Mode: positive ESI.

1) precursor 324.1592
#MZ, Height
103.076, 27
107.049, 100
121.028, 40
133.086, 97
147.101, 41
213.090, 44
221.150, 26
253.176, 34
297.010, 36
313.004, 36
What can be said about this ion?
Assigned ions: 213.090 C14H13O2+, 147.101 C7H15O3+, 107.049 C7H7O+. Best ion formula, uncertain: C20H22NO3+. Estimated probability 0.65. RT 8.2 min.

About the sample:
Organism or sample type: Homo sapiens
MS platform: LTQ Orbitrap Velos
Preparation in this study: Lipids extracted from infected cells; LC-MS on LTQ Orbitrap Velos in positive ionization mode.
Strain: 2B4
Treatment: mock infection
Material: cells
Time: 60 h post-infection
Dose: MOI 5
Method: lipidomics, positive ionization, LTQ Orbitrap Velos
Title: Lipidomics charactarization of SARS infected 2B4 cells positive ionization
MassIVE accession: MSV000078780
